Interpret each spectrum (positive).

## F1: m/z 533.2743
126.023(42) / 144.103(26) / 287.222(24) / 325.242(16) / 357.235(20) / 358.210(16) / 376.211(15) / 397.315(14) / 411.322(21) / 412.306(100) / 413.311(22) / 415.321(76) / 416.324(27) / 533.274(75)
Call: Best ion formula, uncertain: C27H42NaO9+. This scan alone may not settle the call. Much of the strong signal is not assigned to this ion. RT = 282 s

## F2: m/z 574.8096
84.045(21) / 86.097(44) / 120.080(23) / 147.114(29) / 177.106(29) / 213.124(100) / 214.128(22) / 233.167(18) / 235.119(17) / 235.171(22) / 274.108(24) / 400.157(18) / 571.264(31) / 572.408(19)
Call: By mass alone: 86.097 C5H12N+, 84.045 C4H6NO+. Possible markers: 86.097 (leucine or isoleucine immonium), 84.045 (glutamate or glutamine fragment). No formula scored well. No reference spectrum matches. RT = 295 s

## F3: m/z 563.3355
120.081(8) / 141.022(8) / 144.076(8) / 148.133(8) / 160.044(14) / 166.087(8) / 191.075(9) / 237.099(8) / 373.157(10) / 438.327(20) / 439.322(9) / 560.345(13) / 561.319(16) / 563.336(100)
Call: Best ion formula, uncertain: C27H51N2O8S+. This scan alone may not settle the call. RT = 317 s.
Peaks:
- m/z 563.336 precursor
- m/z 373.157 C16H25N2O8+
- m/z 191.075 C8H15O3S+
- m/z 166.087 C9H12NO2+
- m/z 160.044 C6H10NO2S+
- m/z 148.133 C7H18NO2+
- m/z 141.022 C3H9O4S+
- m/z 120.081 C8H10N+
Structure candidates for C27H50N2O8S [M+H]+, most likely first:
- C[N+](C)(C)CC(CC(=O)[O-])OC(=O)CCCCCCCC=CCCCCCCCC(=O)NCCS(=O)(=O)O (in silico), p=14%
- something else, p=86%

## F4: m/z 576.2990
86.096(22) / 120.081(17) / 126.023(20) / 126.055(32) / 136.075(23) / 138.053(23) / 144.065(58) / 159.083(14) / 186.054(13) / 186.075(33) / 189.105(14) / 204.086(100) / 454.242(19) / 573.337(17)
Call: By mass alone: 120.081 C8H10N+, 86.096 C5H12N+. Possible markers: 120.081 (phenylalanine immonium), 86.096 (leucine or isoleucine immonium). No formula scored well. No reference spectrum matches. RT = 320 s

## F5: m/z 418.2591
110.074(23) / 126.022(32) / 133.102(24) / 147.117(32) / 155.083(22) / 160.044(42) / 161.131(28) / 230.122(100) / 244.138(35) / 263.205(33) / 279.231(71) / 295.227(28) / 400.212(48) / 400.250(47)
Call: Best ion formula, uncertain: C21H40NO5S+. This scan alone may not settle the call. RT = 321 s.
Peaks:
- m/z 400.250 C21H38NO4S+ loss of H2O
- m/z 295.227 C18H31O3+
- m/z 279.231 C18H31O2+
- m/z 263.205 C14H31O2S+
- m/z 244.138 C12H22NO2S+
- m/z 230.122 C11H20NO2S+
- m/z 161.131 C12H17+
- m/z 160.044 C6H10NO2S+
- m/z 147.117 C11H15+
- m/z 133.102 C10H13+
- m/z 126.022 C2H8NO3S+

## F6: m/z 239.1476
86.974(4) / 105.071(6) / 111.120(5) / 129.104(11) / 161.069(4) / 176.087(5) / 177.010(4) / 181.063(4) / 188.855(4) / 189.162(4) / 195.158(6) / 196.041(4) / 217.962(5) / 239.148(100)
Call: Mass differences fit CO2 to 195.158. By mass alone: 129.104 C6H13N2O+. No formula scored well. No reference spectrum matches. RT = 324 s

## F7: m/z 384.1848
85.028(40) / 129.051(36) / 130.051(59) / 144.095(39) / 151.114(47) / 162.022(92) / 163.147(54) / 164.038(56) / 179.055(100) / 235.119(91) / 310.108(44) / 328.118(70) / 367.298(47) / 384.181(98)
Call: Best ion formula, uncertain: C19H30NO5S+. This ion alone may not settle the call. RT = 327 s.
Peaks:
- m/z 384.181 precursor
- m/z 328.118 C15H22NO5S+ loss of C4H8
- m/z 310.108 C15H20NO4S+ loss of C4H10O
- m/z 164.038 C5H10NO3S+
- m/z 163.147 C12H19+
- m/z 162.022 C5H8NO3S+
- m/z 85.028 C4H5O2+

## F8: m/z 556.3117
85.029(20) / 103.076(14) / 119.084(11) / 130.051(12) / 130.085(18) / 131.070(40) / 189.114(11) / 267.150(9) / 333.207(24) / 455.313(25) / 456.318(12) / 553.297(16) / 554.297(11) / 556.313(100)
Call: By mass alone: 85.029 C4H5O2+. No formula scored well. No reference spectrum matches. RT = 345 s

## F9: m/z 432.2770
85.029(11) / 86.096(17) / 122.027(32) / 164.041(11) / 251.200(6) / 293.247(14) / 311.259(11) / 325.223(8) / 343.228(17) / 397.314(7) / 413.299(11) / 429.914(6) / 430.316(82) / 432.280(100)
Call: Best ion formula, uncertain: C22H42NO5S+. The call may need more than this one scan. RT = 351 s

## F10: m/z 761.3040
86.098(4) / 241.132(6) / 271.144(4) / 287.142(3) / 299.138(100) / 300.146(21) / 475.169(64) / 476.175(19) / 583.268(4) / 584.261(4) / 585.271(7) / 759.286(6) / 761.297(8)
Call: Tentatively Bilirubin glucuronide, C=CC1=C(C)C(=Cc2[nH]c(Cc3[nH]c(C=C4NC(=O)C(C)=C4C=C)c(C)c3CCC(=O)O)c(CCC(=O)OC3OC(C(=O)O)C(O)C(O)C3O)c2C)NC1=O or a related isomer (C39H44N4O12, [M+H]+). Likely class: Tetrapyrroles and derivatives. RT = 359 s.
Peaks:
- m/z 761.297 precursor
- m/z 585.271 C33H37N4O6+
- m/z 476.175 C20H30NO12+
- m/z 300.146 C14H22NO6+
- m/z 299.138 C17H19N2O3+
- m/z 241.132 C15H17N2O+
Structure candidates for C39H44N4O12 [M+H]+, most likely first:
- Bilirubin glucuronide, C=CC1=C(C)C(=Cc2[nH]c(Cc3[nH]c(C=C4NC(=O)C(C)=C4C=C)c(C)c3CCC(=O)O)c(CCC(=O)OC3OC(C(=O)O)C(O)C(O)C3O)c2C)NC1=O, p=23%
- mono(glucosyluronic acid)bilirubin, C=CC1=C(C)C(=Cc2[nH]c(Cc3[nH]c(C=C4NC(=O)C(C)=C4C=C)c(C)c3CCC(=O)OC3OC(C(=O)O)C(O)C(O)C3O)c(CCC(=O)O)c2C)NC1=O, p=21%
- C=CC1=C(C)C(=Cc2[nH]c(Cc3[nH]c(C=C4NC(=O)C(C)=C4C=C)c(C)c3CCC(=O)O)c(CCC(=O)OC3C(O)C(O)OC(C(=O)O)C3O)c2C)NC1=O, p=3%
- C=CC1=C(C)C(=Cc2[nH]c(Cc3[nH]c(C=C4NC(=O)C(C)=C4C=C)c(C)c3CCC(=O)O)c(CCC(=O)OC3C(O)OC(C(=O)O)C(O)C3O)c2C)NC1=O, p=3%
- something else, p=50%

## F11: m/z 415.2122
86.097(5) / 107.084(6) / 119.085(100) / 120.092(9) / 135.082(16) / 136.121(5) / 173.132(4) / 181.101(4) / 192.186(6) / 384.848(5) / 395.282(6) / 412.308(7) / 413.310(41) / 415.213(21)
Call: Ion C24H31O6+, likely [M+H]+ of C24H30O6; structure open. RT = 382 s.
Peaks:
- m/z 415.213 precursor
- m/z 181.101 C14H13+
- m/z 173.132 C13H17+
- m/z 119.085 C9H11+

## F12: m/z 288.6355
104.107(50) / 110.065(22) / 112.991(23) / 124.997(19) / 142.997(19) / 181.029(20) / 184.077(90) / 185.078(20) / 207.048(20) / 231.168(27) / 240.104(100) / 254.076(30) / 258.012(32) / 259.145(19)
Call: No formula scored well. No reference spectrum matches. RT = 426 s

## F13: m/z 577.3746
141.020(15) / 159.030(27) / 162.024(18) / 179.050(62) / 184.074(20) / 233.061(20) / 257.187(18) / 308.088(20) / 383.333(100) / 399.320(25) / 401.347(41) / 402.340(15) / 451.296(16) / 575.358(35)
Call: Best ion formula, uncertain: C33H53O8+. RT = 439 s.
Peaks:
- m/z 383.333 C27H43O+
- m/z 233.061 C16H9O2+
- m/z 179.050 C13H7O+
- m/z 159.030 C6H7O5+

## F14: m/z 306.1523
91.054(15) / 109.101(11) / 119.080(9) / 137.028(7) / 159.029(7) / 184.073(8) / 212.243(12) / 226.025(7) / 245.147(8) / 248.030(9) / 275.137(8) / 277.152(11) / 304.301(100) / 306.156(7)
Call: By mass alone: 119.080 C4H11N2O2+. No formula scored well. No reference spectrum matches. RT = 452 s

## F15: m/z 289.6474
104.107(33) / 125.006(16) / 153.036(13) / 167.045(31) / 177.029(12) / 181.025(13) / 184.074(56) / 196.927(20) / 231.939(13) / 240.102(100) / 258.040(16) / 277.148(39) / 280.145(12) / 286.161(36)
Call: No formula scored well. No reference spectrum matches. RT = 455 s

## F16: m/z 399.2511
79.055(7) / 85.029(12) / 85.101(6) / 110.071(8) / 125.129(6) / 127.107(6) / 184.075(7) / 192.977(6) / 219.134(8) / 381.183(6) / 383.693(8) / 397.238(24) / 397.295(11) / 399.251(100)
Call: By mass alone: 85.101 C6H13+, 85.029 C4H5O2+, 79.055 C6H7+. No formula scored well. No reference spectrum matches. RT = 510 s

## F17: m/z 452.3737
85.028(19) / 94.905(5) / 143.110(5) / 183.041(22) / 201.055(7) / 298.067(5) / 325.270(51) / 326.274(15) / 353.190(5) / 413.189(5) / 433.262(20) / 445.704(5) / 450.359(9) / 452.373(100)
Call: No formula scored well. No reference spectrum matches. RT = 514 s

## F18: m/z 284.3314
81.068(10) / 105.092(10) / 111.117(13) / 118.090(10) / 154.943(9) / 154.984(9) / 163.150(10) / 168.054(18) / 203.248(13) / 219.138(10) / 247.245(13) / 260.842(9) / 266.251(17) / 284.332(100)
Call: No formula scored well. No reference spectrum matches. RT = 515 s

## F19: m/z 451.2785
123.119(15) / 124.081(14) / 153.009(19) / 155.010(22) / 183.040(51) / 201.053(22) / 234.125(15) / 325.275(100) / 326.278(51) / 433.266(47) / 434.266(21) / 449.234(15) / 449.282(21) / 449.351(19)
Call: Mass differences fit H2O to 433.266. No formula scored well. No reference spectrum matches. RT = 521 s

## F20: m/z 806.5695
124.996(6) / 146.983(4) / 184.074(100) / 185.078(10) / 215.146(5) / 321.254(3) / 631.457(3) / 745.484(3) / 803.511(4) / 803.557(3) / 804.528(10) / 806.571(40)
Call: Ion C46H81NO8P+, likely [M+H]+ of C46H80NO8P; structure open. Likely class: Glycerophospholipids. RT = 603 s.
Peaks:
- m/z 806.571 precursor
- m/z 146.983 C4H4O4P+

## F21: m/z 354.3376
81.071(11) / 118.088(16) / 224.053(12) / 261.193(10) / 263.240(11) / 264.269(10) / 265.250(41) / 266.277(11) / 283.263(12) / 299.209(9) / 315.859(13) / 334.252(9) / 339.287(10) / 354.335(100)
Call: By mass alone: 81.071 C6H9+. No formula scored well. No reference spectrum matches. RT = 606 s

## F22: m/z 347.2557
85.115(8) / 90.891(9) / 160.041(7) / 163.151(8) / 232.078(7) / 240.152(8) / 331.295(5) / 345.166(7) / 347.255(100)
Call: Best ion formula, uncertain: C20H36NaO3+. This ion alone may not settle the call. RT = 633 s

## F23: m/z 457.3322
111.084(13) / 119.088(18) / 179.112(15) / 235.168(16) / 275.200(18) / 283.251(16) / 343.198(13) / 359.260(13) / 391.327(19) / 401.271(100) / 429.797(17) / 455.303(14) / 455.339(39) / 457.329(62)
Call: Best ion formula, uncertain: C29H45O4+. RT = 659 s

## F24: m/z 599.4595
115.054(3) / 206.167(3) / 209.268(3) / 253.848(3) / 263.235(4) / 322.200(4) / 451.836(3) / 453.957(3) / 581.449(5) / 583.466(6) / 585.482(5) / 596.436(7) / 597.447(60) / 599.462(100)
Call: Best ion formula, uncertain: C36H64NaO5+. This ion alone may not settle the call. RT = 706 s

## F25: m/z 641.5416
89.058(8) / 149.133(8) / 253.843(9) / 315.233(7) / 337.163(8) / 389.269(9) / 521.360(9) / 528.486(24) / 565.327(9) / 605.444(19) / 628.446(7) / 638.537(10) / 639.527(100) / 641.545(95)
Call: By mass alone: 149.133 C11H17+. No formula scored well. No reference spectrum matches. RT = 792 s

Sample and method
Species: Mus musculus
MS platform: maXis
Preparation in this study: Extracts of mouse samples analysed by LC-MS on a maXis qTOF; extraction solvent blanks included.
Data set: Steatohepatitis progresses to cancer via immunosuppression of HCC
